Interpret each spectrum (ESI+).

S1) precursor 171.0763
65.0344:246
65.0630:284
65.0648:313
68.0502:1621 = C4H6N+ (loss of C3H5NO3)
70.0658:755 = C4H8N+ (loss of C3H3NO3)
72.0451:1941 = C3H6NO+ (loss of C4H5NO2)
72.0814:576 = C4H10N+ (loss of C3HNO3)
80.0500:370 = C5H6N+ (loss of C2H5NO3)
83.0861:311 = C6H11+ (loss of CN2O3)
84.0449:2439 = C4H6NO+ (loss of C3H5NO2)
86.0606:1027 = C4H8NO+ (loss of C3H3NO2)
86.0970:750
89.0715:2500 = C3H9N2O+ (loss of C4H2O2)
97.0766:1305 = C5H9N2+ (loss of C2H2O3)
98.0605:437 = C5H8NO+ (loss of C2H3NO2)
110.0604:408 = C6H8NO+ (loss of CH3NO2)
110.0714:262
111.0559:353 = C5H7N2O+ (loss of C2H4O2)
114.0552:543 = C5H8NO2+ (loss of C2H3NO)
125.0710:3440 = C6H9N2O+ (loss of CH2O2)
125.1075:3635
126.0553:1493 = C6H8NO2+ (loss of CH3NO)
126.0914:723
130.0500:2292 = C5H8NO3+ (loss of C2H3N)
134.0601:867
141.0658:783 = C6H9N2O2+ (loss of CH2O)
143.0817:1683 = C6H11N2O2+ (loss of CO)
144.0807:313
152.0707:3318
153.0661:3523 = C7H9N2O2+ (loss of H2O)
154.0862:418
171.0765:10000 = precursor
Tentative composition C7H11N2O3+. The spectrum may be mixed. Elutes at 262 s. CE 35.

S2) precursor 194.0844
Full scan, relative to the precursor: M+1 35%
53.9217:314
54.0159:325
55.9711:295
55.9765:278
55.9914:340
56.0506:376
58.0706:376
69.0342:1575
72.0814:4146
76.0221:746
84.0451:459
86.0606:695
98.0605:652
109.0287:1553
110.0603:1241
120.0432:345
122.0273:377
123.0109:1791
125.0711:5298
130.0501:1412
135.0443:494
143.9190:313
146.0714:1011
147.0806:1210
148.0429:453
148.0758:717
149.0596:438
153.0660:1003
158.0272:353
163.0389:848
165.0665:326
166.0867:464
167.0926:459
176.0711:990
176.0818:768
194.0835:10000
Small ions: 86.0606 C4H8NO+, 72.0814 C4H10N+. Elutes at 264 s. CE 35.

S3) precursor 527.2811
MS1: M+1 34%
70.0658:10000 = C4H8N+
72.0814:900 = C4H10N+
86.0606:1140 = C4H8NO+
86.0970:4077 = C5H12N+
101.0714:812 = C4H9N2O+
110.0715:1902 = C5H8N3+
116.0708:663 = C5H10NO2+
120.0810:980 = C8H10N+
127.0868:8125 = C6H11N2O+
131.1181:551 = C6H15N2O+
132.0656:811 = C5H10NO3+
143.0816:642 = C6H11N2O2+
143.1180:1421 = C7H15N2O+
147.0765:626 = C5H11N2O3+
155.0815:8457 = C7H11N2O2+
169.0972:732 = C8H13N2O2+
169.1335:687 = C9H17N2O+
171.0764:1730 = C7H11N2O3+
187.1078:6025 = C8H15N2O3+
189.1234:1027 = C8H17N2O3+
202.0437:959
212.1037:898 = C9H14N3O3+
217.1184:3098 = C9H17N2O4+
226.1183:797 = C10H16N3O3+
229.1184:3235 = C10H17N2O4+
229.1547:644 = C11H21N2O3+
236.1395:532 = C12H18N3O2+
244.1292:2983 = C10H18N3O4+
245.1326:651
256.1290:938 = C11H18N3O4+
274.1396:978 = C11H20N3O5+
286.1396:1337 = C12H20N3O5+
301.1503:685
304.8816:648
311.1712:679
357.1766:2908 = C15H25N4O6+ (loss of C8H14N2O2)
Tentative composition C23H39N6O8+. This spectrum alone may not be enough to confirm it. Elutes at 254 s. CE 35.
Candidates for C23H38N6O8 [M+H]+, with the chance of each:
- 0.11 CC(C)C(NC(=O)C(CO)NC(=O)C(CCC(N)=O)NC(=O)C1CCCN1C(=O)C1CCCN1)C(=O)O (in silico)
- 0.89 something else

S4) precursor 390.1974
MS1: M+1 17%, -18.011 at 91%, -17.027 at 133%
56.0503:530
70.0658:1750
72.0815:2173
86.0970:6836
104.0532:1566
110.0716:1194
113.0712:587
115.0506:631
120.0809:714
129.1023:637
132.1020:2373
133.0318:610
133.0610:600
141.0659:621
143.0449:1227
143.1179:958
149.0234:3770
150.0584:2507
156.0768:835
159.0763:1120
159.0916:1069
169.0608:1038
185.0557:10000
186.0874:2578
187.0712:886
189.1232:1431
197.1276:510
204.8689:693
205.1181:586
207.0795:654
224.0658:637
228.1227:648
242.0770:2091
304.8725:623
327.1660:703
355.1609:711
Small ions: 169.0608 C7H9N2O3+, 159.0916 C10H11N2+, 159.0763 C6H11N2O3+, 156.0768 C6H10N3O2+, 143.1179 C7H15N2O+, 141.0659 C6H9N2O2+, 132.1020 C6H14NO2+, 129.1023 C6H13N2O+, 120.0809 C8H10N+, 115.0506 C4H7N2O2+, 113.0712 C5H9N2O+, 110.0716 C5H8N3+, 86.0970 C5H12N+, 72.0815 C4H10N+, 70.0658 C4H8N+. Ranked ion formulas (unconfirmed): C17H33N3O3PS+ (score 0.30, explains 96%). Elutes at 259 s. CE 35.

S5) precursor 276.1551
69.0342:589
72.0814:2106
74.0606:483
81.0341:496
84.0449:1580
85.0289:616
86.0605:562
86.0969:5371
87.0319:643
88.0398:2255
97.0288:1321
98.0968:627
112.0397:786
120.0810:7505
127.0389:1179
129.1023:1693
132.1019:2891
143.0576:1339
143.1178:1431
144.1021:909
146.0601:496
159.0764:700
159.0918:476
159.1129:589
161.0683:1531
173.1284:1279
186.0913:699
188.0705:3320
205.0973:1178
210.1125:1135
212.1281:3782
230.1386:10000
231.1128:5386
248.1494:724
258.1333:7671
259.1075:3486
Tentative composition C11H22N3O5+. This spectrum alone may not be enough to confirm it. The spectrum may be mixed. Elutes at 256 s. CE 35.

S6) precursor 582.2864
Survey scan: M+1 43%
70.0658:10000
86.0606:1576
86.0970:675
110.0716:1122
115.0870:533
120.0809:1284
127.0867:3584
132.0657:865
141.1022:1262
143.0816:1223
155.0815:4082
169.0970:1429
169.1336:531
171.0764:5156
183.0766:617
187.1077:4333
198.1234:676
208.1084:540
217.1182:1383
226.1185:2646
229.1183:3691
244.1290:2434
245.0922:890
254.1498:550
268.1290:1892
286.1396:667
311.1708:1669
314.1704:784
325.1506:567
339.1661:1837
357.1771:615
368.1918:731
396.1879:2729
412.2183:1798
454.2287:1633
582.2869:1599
Small ions: 171.0764 C7H11N2O3+, 169.1336 C9H17N2O+, 155.0815 C7H11N2O2+, 143.0816 C6H11N2O2+, 141.1022 C7H13N2O+, 132.0657 C5H10NO3+, 127.0867 C6H11N2O+, 120.0809 C8H10N+, 115.0870 C5H11N2O+, 110.0716 C5H8N3+, 86.0970 C5H12N+, 86.0606 C4H8NO+, 70.0658 C4H8N+. Ranked ion formulas (unconfirmed): C24H44N3O13+ (score 0.11, explains 100%). Elutes at 255 s. CE 35.

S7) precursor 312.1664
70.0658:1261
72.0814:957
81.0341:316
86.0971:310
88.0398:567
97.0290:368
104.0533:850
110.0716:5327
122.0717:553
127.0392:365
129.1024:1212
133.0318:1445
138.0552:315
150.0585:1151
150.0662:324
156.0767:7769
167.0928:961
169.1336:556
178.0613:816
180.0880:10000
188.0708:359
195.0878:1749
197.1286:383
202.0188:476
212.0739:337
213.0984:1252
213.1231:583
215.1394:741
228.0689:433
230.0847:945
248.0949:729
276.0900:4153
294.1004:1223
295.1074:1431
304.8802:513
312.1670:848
Small ions: 169.1336 C9H17N2O+, 167.0928 C7H11N4O+, 156.0767 C6H10N3O2+, 129.1024 C6H13N2O+, 122.0717 C6H8N3+, 110.0716 C5H8N3+, 88.0398 C3H6NO2+, 72.0814 C4H10N+, 70.0658 C4H8N+. Ranked ion formulas (unconfirmed): C13H22N5O4+ (score 0.42, explains 65%). The spectrum may be mixed. Elutes at 255 s. CE 35.

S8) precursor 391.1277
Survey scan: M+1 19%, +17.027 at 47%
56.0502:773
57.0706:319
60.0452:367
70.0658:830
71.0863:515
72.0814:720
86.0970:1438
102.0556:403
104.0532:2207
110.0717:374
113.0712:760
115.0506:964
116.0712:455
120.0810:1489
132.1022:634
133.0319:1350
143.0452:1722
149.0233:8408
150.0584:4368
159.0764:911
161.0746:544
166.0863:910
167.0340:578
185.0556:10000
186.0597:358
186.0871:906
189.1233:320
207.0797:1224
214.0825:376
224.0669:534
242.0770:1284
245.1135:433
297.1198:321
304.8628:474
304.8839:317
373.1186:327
Small ions: 159.0764 C6H11N2O3+, 149.0233 C8H5O3+, 143.0452 C5H7N2O3+, 132.1022 C6H14NO2+, 120.0810 C8H10N+, 115.0506 C4H7N2O2+, 113.0712 C5H9N2O+, 86.0970 C5H12N+, 72.0814 C4H10N+, 70.0658 C4H8N+. Ranked ion formulas (unconfirmed): C14H23N4O7S+ (score 0.37, explains 93%). Elutes at 264 s. CE 35.

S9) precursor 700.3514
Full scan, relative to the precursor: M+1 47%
70.0658:6567 = C4H8N+
86.0970:4866 = C5H12N+
127.0867:616 = C6H11N2O+
147.0764:339
154.1589:404 = C10H20N+
155.0815:2234 = C7H11N2O2+
183.1129:496 = C9H15N2O2+
183.1496:435 = C10H19N2O+
201.1233:997 = C9H17N2O3+
226.1186:505 = C10H16N3O3+
229.1182:1245 = C10H17N2O4+
231.0611:622 = C8H11N2O6+
244.1291:10000 = C10H18N3O4+
245.1331:466
316.1499:466
344.1450:3677
357.2134:748
429.2341:994
457.2288:352
Tentative composition C30H50N7O12+. Elutes at 263 s. CE 35.

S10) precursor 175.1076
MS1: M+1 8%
55.0550:398
72.0814:10000 = C4H10N+ (loss of C3H5NO3)
112.0760:448 = C6H10NO+ (loss of CH5NO2)
118.0865:3066 = C5H12NO2+ (loss of C2H3NO)
129.1024:3025 = C6H13N2O+ (loss of CH2O2)
175.1075:536 = precursor
[M+H]+ of C7H14N2O3; a weak lead is Gly-Val, CC(C)C(NC(=O)CN)C(=O)O or something close to it. Elutes at 257 s. CE 35.
Candidates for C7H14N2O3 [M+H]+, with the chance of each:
- 0.57 Gly-Val, CC(C)C(NC(=O)CN)C(=O)O
- 0.04 Glycylnorvaline, CCCC(NC(=O)CN)C(=O)O
- 0.39 something else

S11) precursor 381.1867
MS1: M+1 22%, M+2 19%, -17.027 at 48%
60.0452:432 = C2H6NO+
70.0658:1904 = C4H8N+
72.0814:2329 = C4H10N+
74.0607:510 = C3H8NO+
84.0450:654 = C4H6NO+
84.0814:407 = C5H10N+
86.0969:2211 = C5H12N+
98.0606:381
110.0716:2166
118.0863:757 = C5H12NO2+
120.0810:2690 = C8H10N+
129.1023:616 = C6H13N2O+
130.0499:584 = C5H8NO3+
136.0759:1261 = C8H10NO+
138.0549:425 = C7H8NO2+
150.0912:790 = C9H12NO+
155.1181:471 = C8H15N2O+
156.0765:1989
164.1070:543 = C10H14NO+
166.0864:903 = C9H12NO2+
173.1280:687 = C8H17N2O2+
184.0606:659 = C8H10NO4+ (loss of C7H19NO5)
187.1079:642 = C8H15N2O3+ (loss of C7H14O6)
195.0875:412 = C7H15O6+ (loss of C8H14N2O3)
198.1127:401 = C10H16NO3+ (loss of C5H13NO6)
201.1229:1721 = C9H17N2O3+ (loss of C6H12O6)
213.1231:496 = C10H17N2O3+ (loss of C5H12O6)
219.1342:1782 = C9H19N2O4+ (loss of C6H10O5)
230.1386:422 = C11H20NO4+ (loss of C4H9NO5)
279.1339:394
281.1492:565
297.1443:10000 = C14H21N2O5+ (loss of CH8O4)
298.1478:541
309.1442:626 = C15H21N2O5+ (loss of H8O4)
327.1543:2379
345.1655:2167 = C15H25N2O7+ (loss of 2 H2O)
Tentative composition C15H29N2O9+. This spectrum alone may not be enough to confirm it. Elutes at 260 s. CE 35.

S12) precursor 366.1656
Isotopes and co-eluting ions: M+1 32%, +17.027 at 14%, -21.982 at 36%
70.0658:2251 = C4H8N+
72.0814:498 = C4H10N+
86.0970:820 = C5H12N+
110.0716:4980 = C5H8N3+
116.0707:590 = C5H10NO2+
120.0810:10000 = C8H10N+
121.0843:405
131.0489:306
136.0757:1211 = C8H10NO+
138.0662:341
150.0914:334
156.0767:1786 = C6H10N3O2+
166.0612:2742 = C7H8N3O2+
166.0863:6973 = C9H12NO2+
167.0896:354
178.1341:1400 = C10H16N3+ (loss of C7H8O6)
183.1126:303
203.1025:1181 = C8H15N2O4+ (loss of C9H9NO2)
223.1552:2771
234.1238:1475 = C12H16N3O2+ (loss of C5H8O4)
235.1186:760 = C10H19O6+ (loss of C7H5N3)
251.1502:4226
281.1489:765
282.1528:421
283.1292:878 = C13H19N2O5+ (loss of C4H5NO)
349.3462:319
Likely formula C17H23N3O6 ([M+H]+, ion C17H24N3O6+). Elutes at 256 s. CE 35.

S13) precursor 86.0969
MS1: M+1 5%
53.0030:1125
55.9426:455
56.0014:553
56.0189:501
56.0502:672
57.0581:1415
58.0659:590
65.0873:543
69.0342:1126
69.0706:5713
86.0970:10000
Precursor loses NH3 to 69.0706, C2H4 to 58.0659. Small ions: 69.0706 C5H9+. Elutes at 262 s. CE 35.

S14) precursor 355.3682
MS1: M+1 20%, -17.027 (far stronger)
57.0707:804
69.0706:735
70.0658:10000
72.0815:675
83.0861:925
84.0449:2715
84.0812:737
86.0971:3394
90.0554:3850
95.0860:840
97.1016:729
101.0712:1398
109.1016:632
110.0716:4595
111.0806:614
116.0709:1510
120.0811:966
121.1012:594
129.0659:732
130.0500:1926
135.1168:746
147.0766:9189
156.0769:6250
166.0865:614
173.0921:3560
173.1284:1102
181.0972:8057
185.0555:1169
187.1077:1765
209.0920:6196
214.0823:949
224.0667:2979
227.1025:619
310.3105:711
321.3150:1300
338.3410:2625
Ion formula C22H47N2O+; adduct and structure open. This ion alone may not settle the call. Much of the strong signal is not assigned to this ion. Elutes at 258 s. CE 35.

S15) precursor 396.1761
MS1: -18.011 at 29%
59.0612:1351 = C2H7N2+
70.0658:4309 = C4H8N+
72.0815:522 = C4H10N+
86.0970:1300 = C5H12N+
110.0717:2052 = C5H8N3+
120.0810:10000 = C8H10N+
123.9468:339
132.0656:368
132.1017:424 = C6H14NO2+
136.0762:597 = C8H10NO+
155.0815:358
156.0769:1776 = C6H10N3O2+
166.0863:6426 = C9H12NO2+
183.0766:349
185.0926:404 = C8H13N2O3+
187.1077:372
203.1776:1024
203.1874:508
209.1045:359
229.1184:1375 = C10H17N2O4+ (loss of C8H9NO3)
249.0858:361
249.1229:507
282.0715:370
304.8583:566
304.8796:1247
Tentative composition C18H26N3O7+. This spectrum alone may not be enough to confirm it. Elutes at 263 s. CE 35.
Candidates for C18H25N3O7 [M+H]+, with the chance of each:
- 0.35 Val-Asp-Tyr, CC(C)C(N)C(=O)NC(CC(=O)O)C(=O)NC(Cc1ccc(O)cc1)C(=O)O
- 0.65 something else

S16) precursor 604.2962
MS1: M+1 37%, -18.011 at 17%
70.0658:10000 = C4H8N+
72.0815:3206 = C4H10N+
86.0606:851 = C4H8NO+
86.0970:1631 = C5H12N+
98.0604:357
110.0716:594 = C5H8N3+
116.0709:2480 = C5H10NO2+
120.0811:502 = C8H10N+
127.0866:944 = C6H11N2O+
129.1024:531 = C6H13N2O+
136.0758:4531 = C8H10NO+
147.0764:681 = C5H11N2O3+
155.0816:813 = C7H11N2O2+
169.1336:5020 = C9H17N2O+
171.0762:710 = C7H11N2O3+
189.0869:1135 = C7H13N2O4+
197.1285:3801 = C10H17N2O2+
201.1234:775 = C9H17N2O3+
209.0921:415 = C10H13N2O3+
215.1390:446 = C10H19N2O3+
227.1026:4272 = C10H15N2O4+
229.1184:1014 = C10H17N2O4+
233.1284:4275 = C13H17N2O2+
244.1293:1161 = C10H18N3O4+
245.1139:509 = C10H17N2O5+
247.1110:709
261.1234:4219 = C14H17N2O3+
304.8737:616
326.1709:3291 = C15H24N3O5+
342.1815:851 = C19H24N3O3+
360.1917:1326 = C19H26N3O4+
441.2336:826
461.2401:728 = C23H33N4O6+ (loss of C6H9NO3)
489.2342:2220 = C24H33N4O7+ (loss of C5H9NO2)
490.2367:372
604.2954:352 = precursor
[M+H]+ of C29H41N5O9; a weak lead is beta-casochemotide-1, CC(C)C(NC(=O)C1CCCN1C(=O)C(N)Cc1ccc(O)cc1)C(=O)NC(CCC(=O)O)C(=O)N1CCCC1C(=O)O or something close to it. Elutes at 253 s. CE 35.
Candidates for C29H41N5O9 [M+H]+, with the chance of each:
- 0.58 beta-casochemotide-1, CC(C)C(NC(=O)C1CCCN1C(=O)C(N)Cc1ccc(O)cc1)C(=O)NC(CCC(=O)O)C(=O)N1CCCC1C(=O)O
- 0.42 something else

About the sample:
Organism or sample type: Bacteroides thetaiotaomicron
Mass spectrometer: Thermo Q-Exactive HF
Material: microbial cells
Treatment: 13C-labelled inulin tracer
Time: 24 h
Strain: ATCC 29148
Method: HILIC-HRMS
Title: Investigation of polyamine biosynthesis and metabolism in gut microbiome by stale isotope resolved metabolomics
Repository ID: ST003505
